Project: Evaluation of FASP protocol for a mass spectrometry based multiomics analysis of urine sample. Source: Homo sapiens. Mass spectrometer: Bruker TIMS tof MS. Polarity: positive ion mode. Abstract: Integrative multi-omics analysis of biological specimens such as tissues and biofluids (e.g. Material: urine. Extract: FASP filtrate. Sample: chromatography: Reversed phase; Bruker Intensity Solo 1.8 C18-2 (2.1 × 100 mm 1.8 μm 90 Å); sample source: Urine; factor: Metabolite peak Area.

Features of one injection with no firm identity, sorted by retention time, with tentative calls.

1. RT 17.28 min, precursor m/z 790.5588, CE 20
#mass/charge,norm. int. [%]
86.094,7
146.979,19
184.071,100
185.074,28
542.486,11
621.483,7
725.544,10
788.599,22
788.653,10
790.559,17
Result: Best ion formula, uncertain: C42H81NO10P+. A better scan would help confirm this. The spectrum may be mixed.

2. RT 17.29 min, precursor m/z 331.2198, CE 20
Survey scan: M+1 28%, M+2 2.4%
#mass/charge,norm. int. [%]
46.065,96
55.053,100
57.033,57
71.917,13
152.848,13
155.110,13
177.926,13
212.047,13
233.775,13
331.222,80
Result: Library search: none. Formula candidates: C16H31N2O5+, score 0.24. Fragments with one fitting formula: 57.033 C3H5O+, 55.053 C4H7+, 46.065 C2H8N+.

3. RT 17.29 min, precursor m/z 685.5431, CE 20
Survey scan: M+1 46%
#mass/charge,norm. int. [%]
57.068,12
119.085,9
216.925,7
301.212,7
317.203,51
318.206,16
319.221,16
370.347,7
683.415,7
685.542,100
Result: Best ion formula, uncertain: C45H74NaO3+. A better scan would help confirm this.

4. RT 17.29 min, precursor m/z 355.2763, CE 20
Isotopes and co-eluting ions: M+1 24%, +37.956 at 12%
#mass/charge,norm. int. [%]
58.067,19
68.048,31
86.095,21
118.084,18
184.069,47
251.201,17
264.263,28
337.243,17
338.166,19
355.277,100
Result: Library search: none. No confident formula. Fragments with one fitting formula: 118.084 C5H12NO2+, 86.095 C5H12N+, 58.067 C3H8N+. Often a marker: 86.095 (leucine or isoleucine immonium); isomers are possible.

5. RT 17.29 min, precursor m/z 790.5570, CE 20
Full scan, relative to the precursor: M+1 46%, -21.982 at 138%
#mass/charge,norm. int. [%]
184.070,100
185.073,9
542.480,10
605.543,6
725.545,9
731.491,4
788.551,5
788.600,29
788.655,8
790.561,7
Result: Best ion formula, uncertain: C42H81NO10P+. Class: Glycerophospholipids.

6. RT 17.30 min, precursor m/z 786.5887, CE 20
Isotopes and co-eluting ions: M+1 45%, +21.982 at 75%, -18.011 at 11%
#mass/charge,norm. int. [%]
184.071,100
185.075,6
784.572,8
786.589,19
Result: The ion is C44H85NO8P+. Class: Glycerophospholipids. A better scan would help confirm this.

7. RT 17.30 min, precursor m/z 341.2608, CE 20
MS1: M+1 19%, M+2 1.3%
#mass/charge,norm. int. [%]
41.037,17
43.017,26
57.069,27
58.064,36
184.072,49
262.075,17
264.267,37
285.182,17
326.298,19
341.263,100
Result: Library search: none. No confident formula. Fragments with one fitting formula: 58.064 C3H8N+, 57.069 C4H9+, 43.017 C2H3O+, 41.037 C3H5+.

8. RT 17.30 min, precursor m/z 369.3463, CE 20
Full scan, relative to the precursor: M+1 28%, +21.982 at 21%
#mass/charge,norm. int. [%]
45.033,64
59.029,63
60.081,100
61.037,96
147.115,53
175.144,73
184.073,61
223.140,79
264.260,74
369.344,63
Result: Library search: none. No confident formula. Fragments with one fitting formula: 60.081 C3H10N+, 45.033 C2H5O+.

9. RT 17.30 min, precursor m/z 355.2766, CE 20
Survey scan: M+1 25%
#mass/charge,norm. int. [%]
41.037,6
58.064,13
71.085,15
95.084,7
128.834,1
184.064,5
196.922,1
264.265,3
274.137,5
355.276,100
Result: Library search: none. Formula candidates: C20H39N2OS+, score 0.44. Fragments with one fitting formula: 71.085 C5H11+, 58.064 C3H8N+, 41.037 C3H5+.

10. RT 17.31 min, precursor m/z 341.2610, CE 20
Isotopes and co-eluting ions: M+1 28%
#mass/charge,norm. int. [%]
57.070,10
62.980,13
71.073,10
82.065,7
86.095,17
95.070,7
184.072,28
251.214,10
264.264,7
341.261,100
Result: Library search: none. No confident formula. Fragments with one fitting formula: 86.095 C5H12N+, 82.065 C5H8N+, 57.070 C4H9+.

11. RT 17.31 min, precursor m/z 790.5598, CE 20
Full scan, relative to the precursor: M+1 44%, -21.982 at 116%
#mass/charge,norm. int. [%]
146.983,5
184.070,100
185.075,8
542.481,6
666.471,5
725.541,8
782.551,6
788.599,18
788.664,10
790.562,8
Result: Best ion formula, uncertain: C42H81NO10P+. A better scan would help confirm this.

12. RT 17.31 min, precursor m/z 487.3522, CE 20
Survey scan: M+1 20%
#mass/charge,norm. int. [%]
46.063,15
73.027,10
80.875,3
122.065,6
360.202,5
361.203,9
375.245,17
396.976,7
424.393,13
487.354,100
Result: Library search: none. No confident formula. Fragments with one fitting formula: 73.027 C3H5O2+, 46.063 C2H8N+.

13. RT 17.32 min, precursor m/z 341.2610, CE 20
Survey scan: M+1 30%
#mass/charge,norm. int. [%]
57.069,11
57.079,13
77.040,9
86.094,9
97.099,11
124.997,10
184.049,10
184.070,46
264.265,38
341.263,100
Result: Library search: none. No confident formula. Fragments with one fitting formula: 97.099 C7H13+, 86.094 C5H12N+, 57.069 C4H9+.

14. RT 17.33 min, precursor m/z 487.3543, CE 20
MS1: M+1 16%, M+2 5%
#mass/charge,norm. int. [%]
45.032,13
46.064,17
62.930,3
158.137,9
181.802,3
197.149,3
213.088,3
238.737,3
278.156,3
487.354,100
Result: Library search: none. No confident formula. Fragments with one fitting formula: 46.064 C2H8N+, 45.032 C2H5O+.

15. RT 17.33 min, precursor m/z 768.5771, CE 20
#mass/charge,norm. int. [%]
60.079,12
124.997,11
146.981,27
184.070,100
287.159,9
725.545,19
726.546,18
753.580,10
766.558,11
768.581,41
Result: Best ion formula, uncertain: C44H83NO7P+. A better scan would help confirm this. The spectrum may be mixed.

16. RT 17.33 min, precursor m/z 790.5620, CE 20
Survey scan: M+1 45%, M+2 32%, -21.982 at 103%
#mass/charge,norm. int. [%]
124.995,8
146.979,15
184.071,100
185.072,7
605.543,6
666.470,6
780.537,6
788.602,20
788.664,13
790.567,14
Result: Best ion formula, uncertain: C42H81NO10P+. A better scan would help confirm this.

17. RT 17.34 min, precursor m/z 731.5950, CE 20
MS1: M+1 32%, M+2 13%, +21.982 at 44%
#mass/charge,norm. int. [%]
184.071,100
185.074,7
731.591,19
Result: The ion is C41H84N2O6P+. Class: Sphingolipids. A better scan would help confirm this.

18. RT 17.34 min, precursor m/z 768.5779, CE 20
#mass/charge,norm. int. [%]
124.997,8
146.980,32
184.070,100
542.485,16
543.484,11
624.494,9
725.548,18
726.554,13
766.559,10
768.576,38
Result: Best ion formula, uncertain: C44H83NO7P+. A better scan would help confirm this. The spectrum may be mixed.

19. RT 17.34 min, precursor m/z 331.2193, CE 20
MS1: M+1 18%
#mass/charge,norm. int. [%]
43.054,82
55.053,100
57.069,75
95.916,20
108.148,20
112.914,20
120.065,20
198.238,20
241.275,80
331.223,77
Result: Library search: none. No confident formula. Fragments with one fitting formula: 120.065 C4H10NO3+, 57.069 C4H9+, 55.053 C4H7+, 43.054 C3H7+.

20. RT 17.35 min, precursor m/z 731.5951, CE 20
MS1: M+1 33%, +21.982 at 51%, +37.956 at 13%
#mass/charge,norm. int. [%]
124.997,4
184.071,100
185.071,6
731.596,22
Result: The ion is C41H84N2O6P+. Class: Sphingolipids. A better scan would help confirm this.

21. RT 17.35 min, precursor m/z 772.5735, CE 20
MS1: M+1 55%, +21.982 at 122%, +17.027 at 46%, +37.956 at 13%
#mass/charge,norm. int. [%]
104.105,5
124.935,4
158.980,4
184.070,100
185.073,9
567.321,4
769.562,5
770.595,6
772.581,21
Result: Fragments: 184.070 C5H15NO4P+, 104.105 C5H14NO+. Best ion formula, uncertain: C43H83NO8P+.

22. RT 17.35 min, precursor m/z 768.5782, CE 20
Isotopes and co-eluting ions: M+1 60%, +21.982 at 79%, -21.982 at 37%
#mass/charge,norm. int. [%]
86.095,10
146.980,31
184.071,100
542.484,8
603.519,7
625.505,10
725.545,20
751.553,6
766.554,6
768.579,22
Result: Best ion formula, uncertain: C44H83NO7P+. A better scan would help confirm this.

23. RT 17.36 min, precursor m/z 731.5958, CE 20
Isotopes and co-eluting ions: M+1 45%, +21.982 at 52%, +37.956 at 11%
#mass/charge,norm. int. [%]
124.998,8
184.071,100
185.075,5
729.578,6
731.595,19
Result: The ion is C41H84N2O6P+. Class: Sphingolipids. A better scan would help confirm this.

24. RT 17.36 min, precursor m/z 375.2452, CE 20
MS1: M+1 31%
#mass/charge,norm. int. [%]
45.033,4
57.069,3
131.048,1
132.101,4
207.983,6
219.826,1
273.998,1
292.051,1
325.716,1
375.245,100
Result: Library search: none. No confident formula. Fragments with one fitting formula: 57.069 C4H9+, 45.033 C2H5O+.

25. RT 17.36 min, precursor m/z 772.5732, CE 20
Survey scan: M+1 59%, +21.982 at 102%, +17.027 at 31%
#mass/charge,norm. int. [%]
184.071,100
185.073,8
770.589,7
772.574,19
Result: Best ion formula, uncertain: C43H83NO8P+.

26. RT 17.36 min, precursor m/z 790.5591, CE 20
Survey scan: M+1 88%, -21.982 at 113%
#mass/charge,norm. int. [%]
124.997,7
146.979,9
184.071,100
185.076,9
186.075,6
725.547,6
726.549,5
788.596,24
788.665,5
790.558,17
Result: Best ion formula, uncertain: C42H81NO10P+. A better scan would help confirm this.

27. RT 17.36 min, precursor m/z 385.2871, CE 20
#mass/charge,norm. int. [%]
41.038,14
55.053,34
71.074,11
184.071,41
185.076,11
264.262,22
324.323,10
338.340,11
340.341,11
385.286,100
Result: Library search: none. No confident formula. Fragments with one fitting formula: 55.053 C4H7+, 41.038 C3H5+. The spectrum may be mixed.

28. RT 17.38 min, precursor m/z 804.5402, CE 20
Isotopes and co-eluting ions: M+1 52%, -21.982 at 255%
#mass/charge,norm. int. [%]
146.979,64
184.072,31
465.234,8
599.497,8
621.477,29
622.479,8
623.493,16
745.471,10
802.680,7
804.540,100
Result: The ion is C44H80NNaO8P+. Class: Glycerophospholipids.

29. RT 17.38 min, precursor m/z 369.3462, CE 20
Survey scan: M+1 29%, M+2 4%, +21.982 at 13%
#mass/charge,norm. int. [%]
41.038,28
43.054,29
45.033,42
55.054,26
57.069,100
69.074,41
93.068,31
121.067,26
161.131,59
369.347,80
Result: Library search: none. Formula candidates: C22H45N2O2+, score 0.45. Fragments with one fitting formula: 57.069 C4H9+, 55.054 C4H7+, 45.033 C2H5O+, 43.054 C3H7+, 41.038 C3H5+.

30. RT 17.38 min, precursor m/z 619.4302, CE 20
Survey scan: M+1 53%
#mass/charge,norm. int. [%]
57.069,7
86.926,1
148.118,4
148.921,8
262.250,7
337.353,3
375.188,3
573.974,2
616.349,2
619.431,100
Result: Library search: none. No confident formula. Fragments with one fitting formula: 57.069 C4H9+.
